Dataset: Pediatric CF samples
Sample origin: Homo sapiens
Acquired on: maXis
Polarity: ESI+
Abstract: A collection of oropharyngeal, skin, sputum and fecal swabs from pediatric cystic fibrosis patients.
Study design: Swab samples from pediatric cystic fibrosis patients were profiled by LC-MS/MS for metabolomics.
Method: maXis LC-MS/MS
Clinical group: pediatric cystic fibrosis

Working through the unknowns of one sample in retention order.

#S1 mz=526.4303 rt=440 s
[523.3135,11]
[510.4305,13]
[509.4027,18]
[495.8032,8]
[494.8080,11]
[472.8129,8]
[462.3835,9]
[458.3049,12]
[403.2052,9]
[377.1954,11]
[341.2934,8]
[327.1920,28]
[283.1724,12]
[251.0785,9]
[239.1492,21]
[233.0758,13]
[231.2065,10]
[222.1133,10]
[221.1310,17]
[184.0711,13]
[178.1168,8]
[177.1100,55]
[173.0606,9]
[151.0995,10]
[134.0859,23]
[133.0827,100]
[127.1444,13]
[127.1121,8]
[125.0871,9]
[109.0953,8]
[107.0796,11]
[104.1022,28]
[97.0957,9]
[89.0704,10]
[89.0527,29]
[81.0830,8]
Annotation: Ion formula probably C27H60NO8+. Much of the strong signal is not assigned to this ion.

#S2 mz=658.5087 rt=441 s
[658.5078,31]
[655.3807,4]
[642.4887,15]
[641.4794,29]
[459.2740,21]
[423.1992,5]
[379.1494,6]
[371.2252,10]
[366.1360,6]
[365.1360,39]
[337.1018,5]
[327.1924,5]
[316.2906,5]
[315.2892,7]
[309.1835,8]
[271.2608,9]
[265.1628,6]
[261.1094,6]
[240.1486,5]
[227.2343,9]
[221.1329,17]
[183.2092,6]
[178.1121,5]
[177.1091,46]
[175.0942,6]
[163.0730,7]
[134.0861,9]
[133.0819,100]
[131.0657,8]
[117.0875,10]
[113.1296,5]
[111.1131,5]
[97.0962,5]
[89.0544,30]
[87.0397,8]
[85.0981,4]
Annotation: The ion is C33H72NO11+. A better scan would help confirm this. Much of the strong signal is not assigned to this ion.

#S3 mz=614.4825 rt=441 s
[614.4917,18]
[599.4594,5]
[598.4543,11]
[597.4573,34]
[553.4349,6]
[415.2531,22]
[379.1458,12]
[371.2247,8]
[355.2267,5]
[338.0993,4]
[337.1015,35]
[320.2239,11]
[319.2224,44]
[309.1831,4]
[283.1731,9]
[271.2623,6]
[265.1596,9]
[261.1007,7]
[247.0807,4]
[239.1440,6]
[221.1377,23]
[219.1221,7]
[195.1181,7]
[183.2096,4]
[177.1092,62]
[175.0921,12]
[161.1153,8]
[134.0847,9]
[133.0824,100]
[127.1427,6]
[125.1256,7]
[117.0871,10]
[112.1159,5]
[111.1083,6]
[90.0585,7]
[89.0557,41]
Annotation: The ion is C31H68NO10+. A better scan would help confirm this. Much of the strong signal is not assigned to this ion.

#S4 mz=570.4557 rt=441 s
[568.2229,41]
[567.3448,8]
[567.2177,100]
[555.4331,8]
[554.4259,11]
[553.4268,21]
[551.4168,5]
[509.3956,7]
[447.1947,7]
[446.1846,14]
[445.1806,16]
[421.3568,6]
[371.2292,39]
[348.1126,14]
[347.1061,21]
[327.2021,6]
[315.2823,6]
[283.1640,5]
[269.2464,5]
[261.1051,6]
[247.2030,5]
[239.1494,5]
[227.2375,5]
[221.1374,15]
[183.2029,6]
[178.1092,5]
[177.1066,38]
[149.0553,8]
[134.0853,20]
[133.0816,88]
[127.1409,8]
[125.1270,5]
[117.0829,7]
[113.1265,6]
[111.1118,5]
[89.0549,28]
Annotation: Ion formula probably C29H64NO9+. A better scan would help confirm this. Much of the strong signal is not assigned to this ion.

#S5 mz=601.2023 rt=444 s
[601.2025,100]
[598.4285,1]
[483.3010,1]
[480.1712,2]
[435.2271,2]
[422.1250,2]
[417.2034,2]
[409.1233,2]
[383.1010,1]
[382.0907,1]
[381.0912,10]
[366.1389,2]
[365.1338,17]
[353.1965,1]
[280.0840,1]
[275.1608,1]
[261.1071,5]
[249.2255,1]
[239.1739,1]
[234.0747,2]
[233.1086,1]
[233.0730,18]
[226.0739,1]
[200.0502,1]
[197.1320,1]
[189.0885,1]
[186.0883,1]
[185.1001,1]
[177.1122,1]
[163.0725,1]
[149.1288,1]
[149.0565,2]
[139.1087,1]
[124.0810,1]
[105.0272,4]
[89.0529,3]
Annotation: Ion formula probably C32H34NaO10+. A better scan would help confirm this.

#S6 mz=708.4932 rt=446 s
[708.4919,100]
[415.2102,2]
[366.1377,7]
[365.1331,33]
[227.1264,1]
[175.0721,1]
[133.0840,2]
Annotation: Tentative formulas, best first: C42H66N3O6+ (score 0.09, explains 91%). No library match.

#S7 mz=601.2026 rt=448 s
[601.2020,100] "C32H34NaO10+ precursor"
[481.1734,1]
[480.1689,2]
[479.1655,10] "C25H28NaO8+ loss of C7H6O2"
[421.1228,1] "C22H22NaO7+ loss of C10H12O3"
[383.0984,1]
[382.0950,5]
[381.0918,25] "C19H18NaO7+"
[365.1331,1]
[261.1076,1] "C13H18NaO4+"
[234.0791,2]
[233.0753,20]
[163.0725,1]
[149.0557,1]
[105.0273,1]
Annotation: Ion formula probably C32H34NaO10+. A better scan would help confirm this. (p = 0.81)

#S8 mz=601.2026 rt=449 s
[601.2025,100] "C32H34NaO10+ precursor"
[481.1702,1]
[480.1669,6]
[479.1656,18] "C25H28NaO8+ loss of C7H6O2"
[421.1224,1] "C22H22NaO7+ loss of C10H12O3"
[409.1213,1]
[383.0952,1]
[382.0951,5]
[381.0931,21] "C19H18NaO7+"
[365.1370,1] "C22H21O5+"
[261.1068,1]
[234.0793,3]
[233.0748,18]
[163.0698,1]
[150.0580,1]
[149.0544,2]
Annotation: Ion formula probably C32H34NaO10+. A better scan would help confirm this. (p = 0.81)
